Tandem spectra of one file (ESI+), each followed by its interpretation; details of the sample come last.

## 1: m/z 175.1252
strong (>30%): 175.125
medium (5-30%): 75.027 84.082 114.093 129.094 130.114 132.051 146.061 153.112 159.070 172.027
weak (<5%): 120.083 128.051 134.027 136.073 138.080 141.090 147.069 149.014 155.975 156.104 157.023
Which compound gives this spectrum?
Not annotated. tR 112 s.

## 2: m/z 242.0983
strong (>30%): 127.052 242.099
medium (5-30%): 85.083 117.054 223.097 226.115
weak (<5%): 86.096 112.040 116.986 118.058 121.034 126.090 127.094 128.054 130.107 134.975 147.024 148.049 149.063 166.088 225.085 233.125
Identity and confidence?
The ion is C9H17NNaO5+. This ion alone may not settle the call. tR 88 s.

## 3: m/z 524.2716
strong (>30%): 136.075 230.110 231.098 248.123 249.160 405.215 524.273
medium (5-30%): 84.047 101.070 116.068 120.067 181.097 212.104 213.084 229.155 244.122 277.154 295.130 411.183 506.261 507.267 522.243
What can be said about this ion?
Tentative composition C24H38N5O8+. (p = 0.59). tR 111 s.
Peak formulas, by exact mass: 101.070: C4H9N2O+ | 136.075: C8H10NO+ | 181.097: C9H13N2O2+ | 229.155: C11H21N2O3+ | 231.098: C9H15N2O5+ | 244.122: C5H18N5O6+ | 248.123: C9H18N3O5+ | 249.160: C14H21N2O2+ | 277.154: C15H21N2O3+ | 295.130: C14H19N2O5+ | 411.183: C18H27N4O7+ loss of C6H11NO | 506.261: C24H36N5O7+ loss of H2O | 524.273: C24H38N5O8+ (precursor)

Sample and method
Sample origin: Mus musculus
Instrument: maXis
Preparation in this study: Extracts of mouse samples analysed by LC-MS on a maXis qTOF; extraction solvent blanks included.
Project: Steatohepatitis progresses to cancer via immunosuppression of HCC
Tags: HCC, NAFLD, NASH
Repository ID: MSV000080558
